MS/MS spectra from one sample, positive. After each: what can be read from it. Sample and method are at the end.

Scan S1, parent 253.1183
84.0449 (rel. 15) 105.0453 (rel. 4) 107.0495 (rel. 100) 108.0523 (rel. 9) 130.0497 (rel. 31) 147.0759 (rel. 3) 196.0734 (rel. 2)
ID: Tentatively NC(CCC(=O)NCc1ccccc1O)C(=O)O or a related isomer (C12H16N2O4, [M+H]+). Likely class: Carboxylic acids and derivatives. (p = 0.51). Elutes at 0.4 min.
Structure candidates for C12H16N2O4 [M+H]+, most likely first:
  NC(CCC(=O)NCc1ccc(O)cc1)C(=O)O 0.30
  NC(CCC(=O)NCc1ccccc1O)C(=O)O 0.07
  none of these 0.63
Fragment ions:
  130.0497 = C5H8NO3+
  107.0495 = C7H7O+
  84.0449 = C4H6NO+

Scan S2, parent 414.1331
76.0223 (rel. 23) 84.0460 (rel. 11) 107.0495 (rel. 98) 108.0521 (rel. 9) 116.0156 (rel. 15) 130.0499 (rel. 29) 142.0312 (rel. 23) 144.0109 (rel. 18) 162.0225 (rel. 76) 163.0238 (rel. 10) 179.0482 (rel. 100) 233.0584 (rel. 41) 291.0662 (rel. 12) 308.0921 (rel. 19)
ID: Tentatively S-(4-Hydroxybenzyl)glutathione, NC(CCC(=O)NC(CSCc1ccc(O)cc1)C(=O)NCC(=O)O)C(=O)O or a related isomer (C17H23N3O7S, [M+H]+). Likely class: Carboxylic acids and derivatives. (p = 0.64). Elutes at 1.5 min.
Structure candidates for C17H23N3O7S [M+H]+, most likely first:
  S-(4-Hydroxybenzyl)glutathione, NC(CCC(=O)NC(CSCc1ccc(O)cc1)C(=O)NCC(=O)O)C(=O)O 0.16
  NC(CCC(=O)NC(CSCc1ccccc1O)C(=O)NCC(=O)O)C(=O)O 0.03
  none of these 0.81
Fragment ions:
  308.0921 = C10H18N3O6S+
  291.0662 = C10H15N2O6S+
  233.0584 = C8H13N2O4S+
  179.0482 = C5H11N2O3S+
  162.0225 = C5H8NO3S+
  144.0109 = C5H6NO2S+
  130.0499 = C5H8NO3+
  107.0495 = C7H7O+
  76.0223 = C2H6NS+

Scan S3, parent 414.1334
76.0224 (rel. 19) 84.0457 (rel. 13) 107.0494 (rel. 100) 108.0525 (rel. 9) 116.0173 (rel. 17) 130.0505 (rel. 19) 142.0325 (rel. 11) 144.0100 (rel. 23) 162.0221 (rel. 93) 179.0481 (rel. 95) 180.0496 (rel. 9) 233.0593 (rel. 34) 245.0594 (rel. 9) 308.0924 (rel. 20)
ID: Tentatively S-(4-Hydroxybenzyl)glutathione, NC(CCC(=O)NC(CSCc1ccc(O)cc1)C(=O)NCC(=O)O)C(=O)O or a related isomer (C17H23N3O7S, [M+H]+). Likely class: Carboxylic acids and derivatives. (p = 0.65). Elutes at 1.6 min.
Structure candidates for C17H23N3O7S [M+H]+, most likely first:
  S-(4-Hydroxybenzyl)glutathione, NC(CCC(=O)NC(CSCc1ccc(O)cc1)C(=O)NCC(=O)O)C(=O)O 0.16
  NC(CCC(=O)NC(CSCc1ccccc1O)C(=O)NCC(=O)O)C(=O)O 0.03
  none of these 0.81
Fragment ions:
  308.0924 = C10H18N3O6S+
  245.0594 = C9H13N2O4S+
  162.0221 = C5H8NO3S+
  142.0325 = C6H8NOS+
  130.0505 = C5H8NO3+
  116.0173 = C4H6NOS+
  107.0494 = C7H7O+
  76.0224 = C2H6NS+

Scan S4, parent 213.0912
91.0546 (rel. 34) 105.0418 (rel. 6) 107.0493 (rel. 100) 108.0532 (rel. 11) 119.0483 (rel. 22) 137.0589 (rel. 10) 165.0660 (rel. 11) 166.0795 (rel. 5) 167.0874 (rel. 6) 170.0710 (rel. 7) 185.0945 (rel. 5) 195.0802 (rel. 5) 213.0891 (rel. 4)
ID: Best ion formula, uncertain: C14H13O2+. The call may need more than this one scan. (p = 0.73). Elutes at 1.9 min.
Fragment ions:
  213.0891 = precursor
  195.0802 = C14H11O+ loss of H2O
  137.0589 = C8H9O2+ loss of C6H4
  107.0493 = C7H7O+
  91.0546 = C7H7+

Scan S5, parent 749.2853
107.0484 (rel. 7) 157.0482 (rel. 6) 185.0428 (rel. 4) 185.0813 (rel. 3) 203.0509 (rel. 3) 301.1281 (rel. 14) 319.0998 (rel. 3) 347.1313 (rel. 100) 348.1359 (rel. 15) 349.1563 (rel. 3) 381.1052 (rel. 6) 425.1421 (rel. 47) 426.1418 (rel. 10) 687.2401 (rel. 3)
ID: Candidate ion formulas, none certain: C27H50N4O18P+, score 0.23. Elutes at 2.2 min.

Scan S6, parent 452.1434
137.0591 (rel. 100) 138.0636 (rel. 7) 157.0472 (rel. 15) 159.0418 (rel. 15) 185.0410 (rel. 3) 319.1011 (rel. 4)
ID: Candidate ion formulas, none certain: C21H21F3N3O5+, score 0.14. Elutes at 2.9 min.

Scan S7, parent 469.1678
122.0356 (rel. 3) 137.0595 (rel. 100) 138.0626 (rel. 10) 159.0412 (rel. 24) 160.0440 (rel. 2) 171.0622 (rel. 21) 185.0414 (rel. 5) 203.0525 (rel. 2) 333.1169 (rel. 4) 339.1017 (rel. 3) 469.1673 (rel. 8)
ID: Likely CCC(C)(O)C(O)C(=O)OCc1ccc(OC2OC(CO)C(O)C(O)C2O)c(OC)c1 or a close isomer (C20H30O11, [M+Na]+). Likely class: Organooxygen compounds. (p = 0.74). Elutes at 3.4 min.
Structure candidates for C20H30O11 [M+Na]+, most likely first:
  CCC(C)(O)C(O)C(=O)OCc1ccc(OC2OC(CO)C(O)C(O)C2O)c(OC)c1 0.22
  none of these 0.78
Fragment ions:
  469.1673 = precursor
  185.0414 = C6H10NaO5+
  171.0622 = C6H12NaO4+
  159.0412 = C8H8NaO2+
  137.0595 = C8H9O2+

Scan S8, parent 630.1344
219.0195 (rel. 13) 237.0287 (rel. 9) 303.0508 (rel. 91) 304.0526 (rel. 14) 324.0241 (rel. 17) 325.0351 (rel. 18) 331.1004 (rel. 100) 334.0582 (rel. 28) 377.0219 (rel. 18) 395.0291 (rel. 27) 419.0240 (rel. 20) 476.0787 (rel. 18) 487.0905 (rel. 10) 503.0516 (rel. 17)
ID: No annotation. Elutes at 3.8 min.

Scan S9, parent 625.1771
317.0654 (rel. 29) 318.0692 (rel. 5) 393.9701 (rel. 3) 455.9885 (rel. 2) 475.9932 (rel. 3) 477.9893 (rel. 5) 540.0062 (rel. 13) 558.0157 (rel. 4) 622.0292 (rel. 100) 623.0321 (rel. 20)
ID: The ion is C28H33O16+. Some main peaks are unassigned, so the spectrum may be mixed. Elutes at 4.0 min.

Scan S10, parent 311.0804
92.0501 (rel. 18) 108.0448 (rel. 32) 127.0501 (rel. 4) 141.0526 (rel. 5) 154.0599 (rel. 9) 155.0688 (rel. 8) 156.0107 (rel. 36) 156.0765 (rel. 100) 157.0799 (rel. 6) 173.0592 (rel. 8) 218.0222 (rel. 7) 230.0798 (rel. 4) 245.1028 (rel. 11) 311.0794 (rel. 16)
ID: Likely Sulfadimethoxine, COc1cc(NS(=O)(=O)c2ccc(N)cc2)nc(OC)n1 (C12H14N4O4S, [M+H]+). Likely class: Benzene and substituted derivatives. (p = 0.79). Elutes at 4.4 min.
Structure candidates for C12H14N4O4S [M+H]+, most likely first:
  Sulfadimethoxine, COc1cc(NS(=O)(=O)c2ccc(N)cc2)nc(OC)n1 0.79
  sulphamoprine, COc1cc(OC)nc(NS(=O)(=O)c2ccc(N)cc2)n1 0.09
  Sulfadoxine, COc1ncnc(NS(=O)(=O)c2ccc(N)cc2)c1OC 0.05
  none of these 0.07
Fragment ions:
  311.0794 = precursor
  245.1028 = C12H13N4O2+ loss of H2O2S
  218.0222 = C6H8N3O4S+ loss of C6H7N
  156.0765 = C6H10N3O2+
  156.0107 = C6H6NO2S+
  108.0448 = C6H6NO+
  92.0501 = C6H6N+

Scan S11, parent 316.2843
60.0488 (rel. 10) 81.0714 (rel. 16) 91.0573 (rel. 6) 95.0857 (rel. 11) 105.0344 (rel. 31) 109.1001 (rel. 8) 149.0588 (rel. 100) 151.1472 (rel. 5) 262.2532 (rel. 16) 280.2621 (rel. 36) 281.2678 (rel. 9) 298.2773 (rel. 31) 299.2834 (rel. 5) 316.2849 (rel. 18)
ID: Best ion formula, uncertain: C18H38NO3+. The call may need more than this one scan. Elutes at 6.1 min.

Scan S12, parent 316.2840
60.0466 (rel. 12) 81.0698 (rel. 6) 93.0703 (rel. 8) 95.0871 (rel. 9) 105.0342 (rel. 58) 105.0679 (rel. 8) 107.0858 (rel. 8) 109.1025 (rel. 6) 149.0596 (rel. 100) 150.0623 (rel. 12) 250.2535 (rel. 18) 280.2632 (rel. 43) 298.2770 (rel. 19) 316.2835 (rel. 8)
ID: Likely formula C18H37NO3 ([M+H]+, ion C18H38NO3+). Elutes at 6.2 min.

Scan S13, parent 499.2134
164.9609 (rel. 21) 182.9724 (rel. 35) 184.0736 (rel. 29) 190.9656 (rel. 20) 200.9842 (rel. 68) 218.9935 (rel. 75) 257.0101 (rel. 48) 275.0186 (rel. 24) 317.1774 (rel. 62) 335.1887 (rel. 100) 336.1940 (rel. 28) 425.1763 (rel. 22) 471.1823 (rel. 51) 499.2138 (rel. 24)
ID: Precursor loses C2H4 to 471.1823. Elutes at 7.1 min.

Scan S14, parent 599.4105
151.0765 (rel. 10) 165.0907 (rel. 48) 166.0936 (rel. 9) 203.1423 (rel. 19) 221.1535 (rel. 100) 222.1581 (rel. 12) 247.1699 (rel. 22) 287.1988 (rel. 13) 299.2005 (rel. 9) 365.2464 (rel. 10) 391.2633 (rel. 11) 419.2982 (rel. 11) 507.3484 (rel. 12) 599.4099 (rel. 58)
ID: Best ion formula, uncertain: C40H55O4+. Likely class: Prenol lipids. (p = 0.76). Elutes at 7.4 min.
Fragment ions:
  599.4099 = precursor
  507.3484 = C33H47O4+ loss of C7H8
  391.2633 = C27H35O2+
  365.2464 = C25H33O2+
  299.2005 = C20H27O2+
  247.1699 = C16H23O2+
  221.1535 = C14H21O2+
  203.1423 = C14H19O+
  165.0907 = C10H13O2+
  151.0765 = C9H11O2+

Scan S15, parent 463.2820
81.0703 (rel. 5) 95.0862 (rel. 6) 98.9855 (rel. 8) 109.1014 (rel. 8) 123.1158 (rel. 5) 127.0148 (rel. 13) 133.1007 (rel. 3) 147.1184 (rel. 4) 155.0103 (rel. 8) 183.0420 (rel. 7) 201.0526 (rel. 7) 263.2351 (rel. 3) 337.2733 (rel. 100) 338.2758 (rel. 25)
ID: Tentatively CCCCCC=CCC=CCCCCCCCC(=O)OCC(O)COP(=O)(O)OCC or a related isomer (C23H43O7P, [M+H]+). Likely class: Glycerophospholipids. (p = 0.53). Elutes at 7.5 min.
Structure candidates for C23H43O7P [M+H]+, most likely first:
  CCCCCC=CCC=CCCCCCCCC(=O)OCC(O)COP(=O)(O)OCC 0.41
  CCCCCC=CCC=CCCCCCCCC(=O)OC(CO)COP(=O)(O)OCC (in silico) 0.05
  none of these 0.54
Fragment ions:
  337.2733 = C21H37O3+
  201.0526 = C5H14O6P+
  183.0420 = C5H12O5P+
  155.0103 = C3H8O5P+
  127.0148 = C2H8O4P+
  109.1014 = C8H13+
  95.0862 = C7H11+
  81.0703 = C6H9+

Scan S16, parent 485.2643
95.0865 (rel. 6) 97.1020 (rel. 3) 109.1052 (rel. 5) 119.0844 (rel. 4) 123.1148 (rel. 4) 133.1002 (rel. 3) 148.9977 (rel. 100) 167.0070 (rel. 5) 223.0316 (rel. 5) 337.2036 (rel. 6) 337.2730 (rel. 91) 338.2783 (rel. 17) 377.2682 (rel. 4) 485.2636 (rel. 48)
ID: Tentatively CCCCCC=CCC=CCCCCCCCC(=O)OCC(O)COP(=O)(O)OCC or a related isomer (C23H43O7P, [M+Na]+). Likely class: Glycerophospholipids. (p = 0.52). Elutes at 7.5 min.
Structure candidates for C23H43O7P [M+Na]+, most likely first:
  CCCCCC=CCC=CCCCCCCCC(=O)OCC(O)COP(=O)(O)OCC 0.35
  CCCCCC=CCC=CCCCCCCCC(=O)OCC(O)COP(=O)(OC)OC (in silico) 0.07
  none of these 0.58
Fragment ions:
  485.2636 = precursor
  148.9977 = C2H7NaO4P+
  95.0865 = C7H11+

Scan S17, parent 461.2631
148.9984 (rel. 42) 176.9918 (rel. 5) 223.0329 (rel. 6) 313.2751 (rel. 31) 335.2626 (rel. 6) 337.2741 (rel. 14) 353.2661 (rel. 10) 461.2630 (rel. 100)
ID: Tentatively CCCCCCCCCCCCCCCC(=O)OCC(O)COP(=O)(OC)OC or a related isomer (C21H43O7P, [M+Na]+). Likely class: Glycerophospholipids. (p = 0.51). Elutes at 7.9 min.
Structure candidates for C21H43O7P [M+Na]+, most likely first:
  CCCCCCCCCCCCCCCC(=O)OCC(O)COP(=O)(OC)OC 0.51
  CCCCCCCCCCCCCCCC(=O)OCC(O)COP(=O)(O)OCC 0.22
  none of these 0.27
Fragment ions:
  461.2630 = precursor
  353.2661 = C19H38NaO4+
  313.2751 = C19H37O3+
  176.9918 = C3H7NaO5P+
  148.9984 = C2H7NaO4P+

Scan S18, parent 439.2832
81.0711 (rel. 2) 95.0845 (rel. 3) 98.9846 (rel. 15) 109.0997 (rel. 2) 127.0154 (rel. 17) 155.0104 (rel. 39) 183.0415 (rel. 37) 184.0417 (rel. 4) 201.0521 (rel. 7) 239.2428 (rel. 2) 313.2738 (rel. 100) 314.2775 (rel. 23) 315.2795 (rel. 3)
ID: Tentatively CCCCCCCCCCCCCCCC(=O)OCC(O)COP(=O)(O)OCC or a related isomer (C21H43O7P, [M+H]+). Likely class: Glycerophospholipids. (p = 0.69). Elutes at 7.9 min.
Structure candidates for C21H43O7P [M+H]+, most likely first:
  CCCCCCCCCCCCCCCC(=O)OCC(O)COP(=O)(O)OCC 0.69
  CCCCCCCCCCCCCCCC(=O)OCC(O)COP(=O)(OC)OC 0.07
  none of these 0.24
Fragment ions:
  313.2738 = C19H37O3+
  201.0521 = C5H14O6P+
  183.0415 = C5H12O5P+
  155.0104 = C3H8O5P+
  127.0154 = C2H8O4P+
  98.9846 = H4O4P+

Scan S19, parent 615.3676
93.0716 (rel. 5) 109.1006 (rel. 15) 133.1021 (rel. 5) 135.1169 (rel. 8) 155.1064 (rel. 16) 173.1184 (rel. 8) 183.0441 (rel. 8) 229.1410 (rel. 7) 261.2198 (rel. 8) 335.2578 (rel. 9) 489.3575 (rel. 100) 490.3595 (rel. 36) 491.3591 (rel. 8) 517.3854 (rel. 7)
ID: By mass alone: 173.1184 C9H17O3+, 135.1169 C10H15+, 133.1021 C10H13+, 109.1006 C8H13+. Elutes at 8.4 min.

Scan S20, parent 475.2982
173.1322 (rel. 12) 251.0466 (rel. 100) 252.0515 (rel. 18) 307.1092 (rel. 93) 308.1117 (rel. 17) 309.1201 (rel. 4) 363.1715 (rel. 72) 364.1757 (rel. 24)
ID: Likely formula C28H43O4P ([M+H]+, ion C28H44O4P+). Likely class: Organic phosphoric acids and derivatives. (p = 0.90). Elutes at 8.4 min.
Structure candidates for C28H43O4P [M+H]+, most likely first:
  bis(2,4-ditert-butylphenyl) hydrogen phosphate, CC(C)(C)c1ccc(OP(=O)(O)Oc2ccc(C(C)(C)C)cc2C(C)(C)C)c(C(C)(C)C)c1 0.30
  bis(2,6-ditert-butylphenyl) hydrogen phosphate, CC(C)(C)c1cccc(C(C)(C)C)c1OP(=O)(O)Oc1c(C(C)(C)C)cccc1C(C)(C)C 0.07
  CC(C)(C)CC(C)(C)c1ccc(OP(=O)(O)Oc2ccc(C(C)(C)CC(C)(C)C)cc2)cc1 0.04
  bis(3,5-ditert-butylphenyl) hydrogen phosphate, CC(C)(C)c1cc(OP(=O)(O)Oc2cc(C(C)(C)C)cc(C(C)(C)C)c2)cc(C(C)(C)C)c1 0.03
  none of these 0.56
Fragment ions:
  363.1715 = C20H28O4P+
  307.1092 = C16H20O4P+
  251.0466 = C12H12O4P+
  173.1322 = C13H17+

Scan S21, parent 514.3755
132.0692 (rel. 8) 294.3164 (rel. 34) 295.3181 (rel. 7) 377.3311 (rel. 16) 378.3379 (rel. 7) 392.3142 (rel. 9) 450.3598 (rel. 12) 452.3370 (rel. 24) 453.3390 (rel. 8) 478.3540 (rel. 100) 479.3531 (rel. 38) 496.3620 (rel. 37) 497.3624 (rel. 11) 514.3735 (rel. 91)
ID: Precursor loses 2 H2O to 478.3540, CH2O2 + H2O to 450.3598. Elutes at 9.1 min.

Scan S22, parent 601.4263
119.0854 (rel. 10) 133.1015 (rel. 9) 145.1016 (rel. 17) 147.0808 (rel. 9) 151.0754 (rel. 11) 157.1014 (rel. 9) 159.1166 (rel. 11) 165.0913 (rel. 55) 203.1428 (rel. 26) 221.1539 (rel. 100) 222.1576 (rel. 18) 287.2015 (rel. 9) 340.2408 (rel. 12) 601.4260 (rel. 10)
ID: Best ion formula, uncertain: C40H57O4+. (p = 0.79). Elutes at 9.1 min.
Fragment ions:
  601.4260 = precursor
  340.2408 = C23H32O2+•
  287.2015 = C19H27O2+
  221.1539 = C14H21O2+
  203.1428 = C14H19O+
  165.0913 = C10H13O2+
  159.1166 = C12H15+
  157.1014 = C12H13+
  151.0754 = C9H11O2+
  147.0808 = C10H11O+
  145.1016 = C11H13+
  133.1015 = C10H13+
  119.0854 = C9H11+

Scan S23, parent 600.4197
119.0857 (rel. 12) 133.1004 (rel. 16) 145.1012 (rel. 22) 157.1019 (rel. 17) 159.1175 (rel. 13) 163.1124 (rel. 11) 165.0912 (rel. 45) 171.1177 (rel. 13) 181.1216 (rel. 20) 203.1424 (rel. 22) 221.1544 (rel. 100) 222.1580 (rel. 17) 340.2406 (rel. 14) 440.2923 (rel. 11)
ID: By mass alone: 171.1177 C13H15+, 163.1124 C11H15O+, 159.1175 C12H15+, 157.1019 C12H13+, 145.1012 C11H13+, 133.1004 C10H13+, 119.0857 C9H11+. Elutes at 9.3 min.

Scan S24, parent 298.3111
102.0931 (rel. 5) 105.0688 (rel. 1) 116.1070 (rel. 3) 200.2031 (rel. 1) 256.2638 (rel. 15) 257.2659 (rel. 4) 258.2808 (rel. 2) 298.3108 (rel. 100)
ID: Likely formula C19H39NO ([M+H]+, ion C19H40NO+). Likely class: Fatty Acyls. (p = 0.98). Elutes at 9.3 min.
Structure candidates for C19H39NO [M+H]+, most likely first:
  Hexadecanoic acid propylamide, CCCCCCCCCCCCCCCC(=O)NCCC 0.15
  Palmitoylisopropylamide, CCCCCCCCCCCCCCCC(=O)NC(C)C 0.09
  none of these 0.76
Fragment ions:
  298.3108 = precursor
  258.2808 = C16H36NO+ loss of C3H4
  256.2638 = C16H34NO+ loss of C3H6
  116.1070 = C6H14NO+

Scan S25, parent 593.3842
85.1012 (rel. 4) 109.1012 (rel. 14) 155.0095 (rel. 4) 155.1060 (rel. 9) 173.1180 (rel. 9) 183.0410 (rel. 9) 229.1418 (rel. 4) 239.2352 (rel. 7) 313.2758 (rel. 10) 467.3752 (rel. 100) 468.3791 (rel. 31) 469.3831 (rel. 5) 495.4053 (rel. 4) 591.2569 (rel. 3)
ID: Likely formula C30H57O9P ([M+H]+, ion C30H58O9P+). (p = 0.82). Elutes at 9.3 min.
Structure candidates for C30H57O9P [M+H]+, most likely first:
  CCCCCCCCCCCCCCCC(=O)OCC(COP(=O)(O)OCC)OC(=O)CCCCCCCC=O (in silico) 0.20
  none of these 0.80
Fragment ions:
  467.3752 = C28H51O5+
  313.2758 = C19H37O3+
  183.0410 = C5H12O5P+
  173.1180 = C9H17O3+
  155.1060 = C9H15O2+
  109.1012 = C8H13+
  85.1012 = C6H13+

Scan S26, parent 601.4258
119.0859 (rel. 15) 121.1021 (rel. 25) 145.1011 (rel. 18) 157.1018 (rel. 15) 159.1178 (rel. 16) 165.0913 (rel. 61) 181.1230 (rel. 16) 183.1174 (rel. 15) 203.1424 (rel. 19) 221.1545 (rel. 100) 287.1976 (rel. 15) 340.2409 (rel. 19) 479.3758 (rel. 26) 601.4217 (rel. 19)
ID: Best ion formula, uncertain: C40H57O4+. Likely class: Prenol lipids. (p = 0.84). Elutes at 9.3 min.
Fragment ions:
  601.4217 = precursor
  340.2409 = C23H32O2+•
  221.1545 = C14H21O2+
  203.1424 = C14H19O+
  183.1174 = C14H15+
  181.1230 = C11H17O2+
  165.0913 = C10H13O2+
  159.1178 = C12H15+
  157.1018 = C12H13+
  145.1011 = C11H13+
  121.1021 = C9H13+
  119.0859 = C9H11+

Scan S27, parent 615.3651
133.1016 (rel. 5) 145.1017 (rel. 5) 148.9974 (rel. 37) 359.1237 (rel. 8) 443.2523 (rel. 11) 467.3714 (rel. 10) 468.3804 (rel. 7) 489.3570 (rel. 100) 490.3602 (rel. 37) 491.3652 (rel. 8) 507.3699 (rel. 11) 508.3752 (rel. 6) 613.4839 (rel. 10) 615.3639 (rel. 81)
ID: Likely formula C30H57O9P ([M+Na]+, ion C30H57NaO9P+). (p = 0.79). Elutes at 9.4 min.
Structure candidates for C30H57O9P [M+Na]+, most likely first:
  CCCCCCCCCCCCCCCC(=O)OCC(COP(=O)(O)OCC)OC(=O)CCCCCCCC=O (in silico) 0.20
  none of these 0.80
Fragment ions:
  615.3639 = precursor
  507.3699 = C30H51O6+
  489.3570 = C28H50NaO5+
  443.2523 = C21H41NaO6P+
  359.1237 = C14H25NaO7P+
  148.9974 = C2H7NaO4P+
  145.1017 = C11H13+
  133.1016 = C10H13+

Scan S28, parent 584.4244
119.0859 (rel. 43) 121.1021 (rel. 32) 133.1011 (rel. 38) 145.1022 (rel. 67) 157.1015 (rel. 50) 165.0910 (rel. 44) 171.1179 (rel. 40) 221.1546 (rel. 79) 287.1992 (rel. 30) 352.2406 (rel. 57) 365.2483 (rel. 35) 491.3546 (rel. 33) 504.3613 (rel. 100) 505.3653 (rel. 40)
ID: By mass alone: 171.1179 C13H15+, 157.1015 C12H13+, 145.1022 C11H13+, 133.1011 C10H13+, 121.1021 C9H13+, 119.0859 C9H11+. Elutes at 9.4 min.

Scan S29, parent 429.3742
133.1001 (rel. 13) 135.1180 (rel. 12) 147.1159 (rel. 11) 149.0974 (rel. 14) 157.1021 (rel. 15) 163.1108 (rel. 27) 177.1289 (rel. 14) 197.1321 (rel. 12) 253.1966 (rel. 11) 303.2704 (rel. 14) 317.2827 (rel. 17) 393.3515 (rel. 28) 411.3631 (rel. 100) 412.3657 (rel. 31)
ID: The ion is C29H49O2+. Likely class: Steroids and steroid derivatives. This scan alone may not settle the call. (p = 0.97). Elutes at 9.6 min.
Structure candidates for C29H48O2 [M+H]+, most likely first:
  6alpha-hydroxystigmast-4-en-3-one, CCC(CCC(C)C1CCC2C3CC(O)C4=CC(=O)CCC4(C)C3CCC12C)C(C)C 0.12
  CCC(CCC(C)C1CCC2C3C(=O)C=C4CC(O)CCC4(C)C3CCC12C)C(C)C 0.07
  none of these 0.81
Fragment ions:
  411.3631 = C29H47O+ loss of H2O
  393.3515 = C29H45+ loss of 2 H2O
  317.2827 = C22H37O+
  303.2704 = C21H35O+
  197.1321 = C15H17+
  157.1021 = C12H13+
  135.1180 = C10H15+

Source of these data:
Source given for the study: food metagenome
MS platform: maXis
Preparation in this study: Standard ethanol extraction; C18 reversed-phase UHPLC; Bruker maXis Impact Q-TOF, positive polarity LC-MS/MS.
Extract: ethanol
Material: zucchini
Method: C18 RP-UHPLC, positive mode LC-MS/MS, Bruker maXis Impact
Title: GFOP - Food - Plate2 fruit vegetable
